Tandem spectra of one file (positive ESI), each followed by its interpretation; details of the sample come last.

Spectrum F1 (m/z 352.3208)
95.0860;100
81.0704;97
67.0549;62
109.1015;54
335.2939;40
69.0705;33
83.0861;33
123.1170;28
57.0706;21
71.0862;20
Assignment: Tentatively the lipid FA 22:3 (C22H38O2, [M+NH4]+). (p = 0.51). Eluted at 10.7 min.
Annotated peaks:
  m/z 57.0706 C4H9+
  m/z 67.0549 C5H7+
  m/z 69.0705 C5H9+
  m/z 71.0862 C5H11+
  m/z 81.0704 C6H9+
  m/z 83.0861 C6H11+
  m/z 95.0860 C7H11+
  m/z 109.1015 C8H13+
  m/z 123.1170 C9H15+

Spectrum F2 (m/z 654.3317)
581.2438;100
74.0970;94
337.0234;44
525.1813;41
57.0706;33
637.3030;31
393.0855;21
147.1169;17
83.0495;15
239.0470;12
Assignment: Ion formula probably C33H54NO8P2+. This scan alone may not settle the call. (p = 0.76). Eluted at 10.8 min.
Annotated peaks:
  m/z 57.0706 C4H9+
  m/z 83.0495 C5H7O+
  m/z 147.1169 C11H15+
  m/z 239.0470 C11H12O4P+
  m/z 525.1813 C25H35O8P2+
  m/z 581.2438 C29H43O8P2+ loss of C4H11N

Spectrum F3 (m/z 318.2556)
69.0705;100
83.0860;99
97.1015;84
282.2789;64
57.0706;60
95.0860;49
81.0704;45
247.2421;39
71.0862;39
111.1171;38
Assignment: Losses from the precursor: HCl to 282.2789. Low-mass fragments fit 111.1171 C8H15+, 97.1015 C7H13+, 95.0860 C7H11+, 83.0860 C6H11+, 81.0704 C6H9+, 71.0862 C5H11+, 69.0705 C5H9+. Eluted at 10.9 min.

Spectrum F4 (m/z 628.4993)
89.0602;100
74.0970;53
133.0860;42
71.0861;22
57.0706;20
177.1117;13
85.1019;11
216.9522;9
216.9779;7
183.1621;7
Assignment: Ion formula probably C32H70NO10+. Class: Organooxygen compounds. (p = 0.88). Eluted at 10.9 min.
Annotated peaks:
  m/z 57.0706 C4H9+
  m/z 71.0861 C5H11+
  m/z 85.1019 C6H13+
  m/z 89.0602 C4H9O2+
  m/z 133.0860 C6H13O3+
  m/z 177.1117 C8H17O4+

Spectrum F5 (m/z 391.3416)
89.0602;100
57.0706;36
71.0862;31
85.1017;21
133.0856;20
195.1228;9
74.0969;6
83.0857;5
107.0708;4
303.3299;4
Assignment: Tentatively 2-[2-[2-(2-tetradecoxyethoxy)ethoxy]ethoxy]ethanol, CCCCCCCCCCCCCCOCCOCCOCCOCCO or a related isomer (C22H46O5, [M+H]+). Class: Organooxygen compounds. (p = 0.65). Eluted at 11.0 min.
Structure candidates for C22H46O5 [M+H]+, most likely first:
  2-[2-[2-(2-tetradecoxyethoxy)ethoxy]ethoxy]ethanol, CCCCCCCCCCCCCCOCCOCCOCCOCCO 65%
  other 35%
Annotated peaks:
  m/z 57.0706 C4H9+
  m/z 71.0862 C5H11+
  m/z 83.0857 C6H11+
  m/z 85.1017 C6H13+
  m/z 195.1228 C8H19O5+

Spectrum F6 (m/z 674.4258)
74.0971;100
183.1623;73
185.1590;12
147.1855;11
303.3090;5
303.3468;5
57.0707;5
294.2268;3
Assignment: Ranked ion formulas (unconfirmed): C38H60NO9+ (score 0.20, explains 55%). Low-mass fragments fit 74.0971 C4H12N+. Eluted at 11.0 min.

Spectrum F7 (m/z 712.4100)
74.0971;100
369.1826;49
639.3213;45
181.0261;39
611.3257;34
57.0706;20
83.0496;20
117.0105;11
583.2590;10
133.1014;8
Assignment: Low-mass fragments fit 133.1014 C10H13+, 83.0496 C5H7O+, 74.0971 C4H12N+. Eluted at 10.6 min.

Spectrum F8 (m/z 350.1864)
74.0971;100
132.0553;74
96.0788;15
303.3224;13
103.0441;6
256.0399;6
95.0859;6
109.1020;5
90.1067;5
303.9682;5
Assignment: Low-mass fragments fit 109.1020 C8H13+, 95.0859 C7H11+, 74.0971 C4H12N+. Eluted at 11.1 min.

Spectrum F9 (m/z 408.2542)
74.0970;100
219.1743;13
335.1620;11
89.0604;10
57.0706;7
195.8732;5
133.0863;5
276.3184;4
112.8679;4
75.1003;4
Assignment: Ranked ion formulas (unconfirmed): C26H34NO3+ (score 0.30, explains 43%). Low-mass fragments fit 89.0604 C4H9O2+, 74.0970 C4H12N+. Eluted at 11.1 min.

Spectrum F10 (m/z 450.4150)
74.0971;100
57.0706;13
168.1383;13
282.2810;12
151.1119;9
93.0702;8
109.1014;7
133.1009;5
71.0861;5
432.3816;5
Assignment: Low-mass fragments fit 151.1119 C10H15O+, 109.1014 C8H13+, 93.0702 C7H9+, 74.0971 C4H12N+. Eluted at 11.0 min.

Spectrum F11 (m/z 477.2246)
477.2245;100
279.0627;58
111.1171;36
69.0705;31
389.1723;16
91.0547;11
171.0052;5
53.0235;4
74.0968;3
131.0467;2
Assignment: Tentatively CC(C)C(=O)OCC(C)(C)C(OC(=O)c1ccccc1C(=O)OCc1ccccc1)C(C)C or a related isomer (C27H34O6, [M+Na]+). Class: Benzene and substituted derivatives. (p = 0.52). Eluted at 10.7 min.
Structure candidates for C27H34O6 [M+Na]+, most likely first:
  CC(C)C(=O)OCC(C)(C)C(OC(=O)c1ccccc1C(=O)OCc1ccccc1)C(C)C 52%
  CCCC(=O)OCC(C)(C)C(OC(=O)c1ccccc1C(=O)OCc1ccccc1)C(C)C 6%
  other 42%
Annotated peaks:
  m/z 69.0705 C5H9+
  m/z 91.0547 C7H7+
  m/z 111.1171 C8H15+
  m/z 131.0467 C7H8NaO+
  m/z 279.0627 C15H12NaO4+
  m/z 477.2245 precursor

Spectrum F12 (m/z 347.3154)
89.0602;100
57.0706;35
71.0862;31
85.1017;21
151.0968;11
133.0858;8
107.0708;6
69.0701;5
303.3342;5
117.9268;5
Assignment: Likely 2-[2-(2-tetradecoxyethoxy)ethoxy]ethanol, CCCCCCCCCCCCCCOCCOCCOCCO or a close isomer (C20H42O4, [M+H]+). Class: Organooxygen compounds. (p = 0.71). Eluted at 11.0 min.
Structure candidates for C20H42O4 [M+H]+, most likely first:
  2-[2-(2-tetradecoxyethoxy)ethoxy]ethanol, CCCCCCCCCCCCCCOCCOCCOCCO 71%
  other 29%
Annotated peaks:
  m/z 57.0706 C4H9+
  m/z 69.0701 C5H9+
  m/z 71.0862 C5H11+
  m/z 85.1017 C6H13+
  m/z 107.0708 C4H11O3+
  m/z 151.0968 C6H15O4+

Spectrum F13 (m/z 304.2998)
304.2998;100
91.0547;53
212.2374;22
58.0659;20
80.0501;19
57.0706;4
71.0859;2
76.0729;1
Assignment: Tentatively Benzododecinium, CCCCCCCCCCCC[N+](C)(C)Cc1ccccc1 or a related isomer (C21H38N, [M]+). (p = 0.70). Eluted at 10.7 min.
Structure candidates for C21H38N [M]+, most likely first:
  Benzododecinium, CCCCCCCCCCCC[N+](C)(C)Cc1ccccc1 70%
  Cetylpyridinium, CCCCCCCCCCCCCCCC[n+]1ccccc1 6%
  other 24%
Annotated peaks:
  m/z 57.0706 C4H9+
  m/z 58.0659 C3H8N+
  m/z 80.0501 C5H6N+
  m/z 91.0547 C7H7+
  m/z 212.2374 C14H30N+ loss of C7H8
  m/z 304.2998 precursor

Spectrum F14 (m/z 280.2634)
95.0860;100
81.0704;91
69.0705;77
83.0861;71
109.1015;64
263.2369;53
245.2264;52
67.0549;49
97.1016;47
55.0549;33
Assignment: Tentatively the lipid FA 18:2 amide (C18H33NO, [M+H]+). (p = 0.66). Eluted at 10.6 min.
Annotated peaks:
  m/z 55.0549 C4H7+
  m/z 67.0549 C5H7+
  m/z 69.0705 C5H9+
  m/z 81.0704 C6H9+
  m/z 83.0861 C6H11+
  m/z 95.0860 C7H11+
  m/z 97.1016 C7H13+
  m/z 109.1015 C8H13+
  m/z 245.2264 C18H29+ loss of H2O + NH3
  m/z 263.2369 C18H31O+ loss of NH3

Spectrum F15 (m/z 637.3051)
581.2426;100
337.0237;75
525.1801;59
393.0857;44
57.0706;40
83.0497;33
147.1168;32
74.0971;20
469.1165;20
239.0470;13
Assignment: Ion formula probably C33H51O8P2+. Eluted at 10.8 min.

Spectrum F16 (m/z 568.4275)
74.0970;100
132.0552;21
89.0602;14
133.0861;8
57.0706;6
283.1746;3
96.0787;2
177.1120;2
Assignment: Low-mass fragments fit 133.0861 C6H13O3+, 89.0602 C4H9O2+, 74.0970 C4H12N+. Eluted at 10.8 min.

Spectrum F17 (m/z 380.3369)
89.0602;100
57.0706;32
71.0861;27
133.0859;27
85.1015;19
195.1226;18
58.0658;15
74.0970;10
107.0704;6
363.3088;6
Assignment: Likely 3,6,9,12-Tetraoxatetracosan-1-ol, CCCCCCCCCCCCOCCOCCOCCOCCO or a close isomer (C20H42O5, [M+NH4]+). Class: Organooxygen compounds. (p = 0.80). Eluted at 10.5 min.
Structure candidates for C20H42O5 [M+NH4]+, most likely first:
  3,6,9,12-Tetraoxatetracosan-1-ol, CCCCCCCCCCCCOCCOCCOCCOCCO 80%
  2-[2-[2-[2-(5-methylundecoxy)ethoxy]ethoxy]ethoxy]ethanol, CCCCCCC(C)CCCCOCCOCCOCCOCCO 5%
  other 15%
Annotated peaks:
  m/z 57.0706 C4H9+
  m/z 71.0861 C5H11+
  m/z 85.1015 C6H13+
  m/z 107.0704 C4H11O3+
  m/z 195.1226 C8H19O5+

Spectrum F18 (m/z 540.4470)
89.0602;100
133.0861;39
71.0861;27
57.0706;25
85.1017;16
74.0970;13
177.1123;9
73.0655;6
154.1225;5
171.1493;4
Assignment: Tentatively CCCCCCCCCCCCCCOCCOCCOCCOCCOCCOCCOCCO or a related isomer (C28H58O8, [M+NH4]+). Class: Organooxygen compounds. (p = 0.60). Eluted at 10.9 min.
Structure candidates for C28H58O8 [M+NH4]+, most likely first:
  CCCCCCCCCCCCCCOCCOCCOCCOCCOCCOCCOCCO 60%
  other 40%
Annotated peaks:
  m/z 57.0706 C4H9+
  m/z 71.0861 C5H11+
  m/z 73.0655 C4H9O+
  m/z 85.1017 C6H13+
  m/z 154.1225 C9H16NO+

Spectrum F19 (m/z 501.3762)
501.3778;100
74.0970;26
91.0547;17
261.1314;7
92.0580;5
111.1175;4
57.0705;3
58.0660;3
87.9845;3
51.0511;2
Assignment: Ion formula probably C26H54NaO7+. This scan alone may not settle the call. Eluted at 10.7 min.

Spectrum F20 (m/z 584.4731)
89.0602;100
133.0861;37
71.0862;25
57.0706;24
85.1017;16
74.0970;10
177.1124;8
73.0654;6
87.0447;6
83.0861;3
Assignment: Tentatively CCCCCCCCCCCCCCOCCOCCOCCOCCOCCOCCOCCOCCO or a related isomer (C30H62O9, [M+NH4]+). Class: Organooxygen compounds. (p = 0.61). Eluted at 10.9 min.
Structure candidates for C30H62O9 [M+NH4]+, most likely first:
  CCCCCCCCCCCCCCOCCOCCOCCOCCOCCOCCOCCOCCO 61%
  other 39%
Annotated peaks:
  m/z 57.0706 C4H9+
  m/z 71.0862 C5H11+
  m/z 73.0654 C4H9O+
  m/z 85.1017 C6H13+
  m/z 87.0447 C4H7O2+
  m/z 89.0602 C4H9O2+
  m/z 133.0861 C6H13O3+
  m/z 177.1124 C8H17O4+

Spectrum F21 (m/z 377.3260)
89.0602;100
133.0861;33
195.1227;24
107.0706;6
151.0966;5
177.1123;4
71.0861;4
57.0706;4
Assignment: Tentatively 2-[2-[2-(2-tridecoxyethoxy)ethoxy]ethoxy]ethanol, CCCCCCCCCCCCCOCCOCCOCCOCCO or a related isomer (C21H44O5, [M+H]+). (p = 0.58). Eluted at 10.7 min.
Structure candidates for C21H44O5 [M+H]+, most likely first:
  2-[2-[2-(2-tridecoxyethoxy)ethoxy]ethoxy]ethanol, CCCCCCCCCCCCCOCCOCCOCCOCCO 58%
  other 42%
Annotated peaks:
  m/z 71.0861 C5H11+
  m/z 107.0706 C4H11O3+
  m/z 151.0966 C6H15O4+
  m/z 195.1227 C8H19O5+

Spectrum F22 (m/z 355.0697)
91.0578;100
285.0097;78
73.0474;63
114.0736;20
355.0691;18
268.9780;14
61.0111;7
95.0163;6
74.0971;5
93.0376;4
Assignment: Likely siloxane background ion. (p = 0.95). Eluted at 11.1 min.

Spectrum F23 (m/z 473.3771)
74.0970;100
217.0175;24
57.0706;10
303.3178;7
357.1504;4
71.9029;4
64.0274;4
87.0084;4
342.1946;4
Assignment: Ranked ion formulas (unconfirmed): C26H53N2O3S+ (score 0.09, explains 39%). Low-mass fragments fit 74.0970 C4H12N+. Eluted at 11.1 min.

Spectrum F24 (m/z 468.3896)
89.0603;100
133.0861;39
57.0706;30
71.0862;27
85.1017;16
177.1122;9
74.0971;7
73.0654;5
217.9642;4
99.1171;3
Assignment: Tentatively Hexaethylene glycol monododecyl ether, CCCCCCCCCCCCOCCOCCOCCOCCOCCOCCO or a related isomer (C24H50O7, [M+NH4]+). Class: Organooxygen compounds. (p = 0.57). Eluted at 10.5 min.
Structure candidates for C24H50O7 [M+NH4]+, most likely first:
  Hexaethylene glycol monododecyl ether, CCCCCCCCCCCCOCCOCCOCCOCCOCCOCCO 57%
  other 43%
Annotated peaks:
  m/z 57.0706 C4H9+
  m/z 71.0862 C5H11+
  m/z 73.0654 C4H9O+
  m/z 85.1017 C6H13+

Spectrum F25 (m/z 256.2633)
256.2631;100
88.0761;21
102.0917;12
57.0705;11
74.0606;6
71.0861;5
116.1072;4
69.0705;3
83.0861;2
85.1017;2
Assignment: Likely Palmitamide, CCCCCCCCCCCCCCCC(N)=O or a close isomer (C16H33NO, [M+H]+). Class: Fatty Acyls. (p = 0.88). Eluted at 10.8 min.
Structure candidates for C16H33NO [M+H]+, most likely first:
  Palmitamide, CCCCCCCCCCCCCCCC(N)=O 88%
  other 12%
Annotated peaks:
  m/z 57.0705 C4H9+
  m/z 69.0705 C5H9+
  m/z 71.0861 C5H11+
  m/z 74.0606 C3H8NO+
  m/z 83.0861 C6H11+
  m/z 85.1017 C6H13+
  m/z 88.0761 C4H10NO+
  m/z 102.0917 C5H12NO+
  m/z 116.1072 C6H14NO+
  m/z 256.2631 precursor

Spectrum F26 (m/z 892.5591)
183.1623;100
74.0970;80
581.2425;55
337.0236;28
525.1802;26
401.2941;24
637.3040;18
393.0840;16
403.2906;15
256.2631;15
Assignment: Low-mass fragments fit 74.0970 C4H12N+. Eluted at 10.8 min.

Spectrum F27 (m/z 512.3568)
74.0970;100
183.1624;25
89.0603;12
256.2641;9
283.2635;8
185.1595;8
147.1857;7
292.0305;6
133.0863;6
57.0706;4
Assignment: Ranked ion formulas (unconfirmed): C28H50NO7+ (score 0.25, explains 78%). Low-mass fragments fit 133.0863 C6H13O3+, 89.0603 C4H9O2+, 74.0970 C4H12N+. Eluted at 10.8 min.

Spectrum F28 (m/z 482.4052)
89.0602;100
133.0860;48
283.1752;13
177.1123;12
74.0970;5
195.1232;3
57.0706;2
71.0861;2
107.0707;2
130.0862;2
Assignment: Likely formula C25H52O7 ([M+NH4]+, ion C25H56NO7+). Class: Organooxygen compounds. (p = 0.88). Eluted at 10.6 min.
Structure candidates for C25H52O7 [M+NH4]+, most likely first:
  CCCCCCCCCCCCCOCCOCCOCCOCCOCCOCCO 27%
  CCCCCCCCCCCC(C)OCCOCCOCCOCCOCCOCCO (in silico) 8%
  other 65%
Annotated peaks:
  m/z 283.1752 C12H27O7+

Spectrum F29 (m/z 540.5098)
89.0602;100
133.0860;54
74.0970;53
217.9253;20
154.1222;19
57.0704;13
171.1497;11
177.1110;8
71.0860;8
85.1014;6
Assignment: Low-mass fragments fit 171.1497 C9H19N2O+, 133.0860 C6H13O3+, 89.0602 C4H9O2+, 85.1014 C6H13+, 74.0970 C4H12N+, 71.0860 C5H11+, 57.0704 C4H9+. Possible markers: 133.0860 (polyethylene glycol unit), 89.0602 (polyethylene glycol unit). Eluted at 11.0 min.

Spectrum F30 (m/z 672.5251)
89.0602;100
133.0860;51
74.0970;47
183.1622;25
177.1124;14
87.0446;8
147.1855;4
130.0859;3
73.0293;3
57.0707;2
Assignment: Ion formula probably C34H74NO11+. Class: Organooxygen compounds. (p = 0.87). Eluted at 10.8 min.
Annotated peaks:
  m/z 87.0446 C4H7O2+
  m/z 89.0602 C4H9O2+
  m/z 133.0860 C6H13O3+
  m/z 177.1124 C8H17O4+

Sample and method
Source given for the study: environmental samples
MS platform: Q Exactive HF
Preparation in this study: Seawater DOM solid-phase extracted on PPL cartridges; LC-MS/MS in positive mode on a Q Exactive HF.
Sample: extract: PPL solid-phase extraction; setting: ocean cast 12; method: LC-MS/MS positive mode, Q Exactive HF; material: seawater dissolved organic matter
Title: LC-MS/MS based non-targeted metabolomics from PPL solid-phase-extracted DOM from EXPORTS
Keywords: DOM, LC-MS/MS
MassIVE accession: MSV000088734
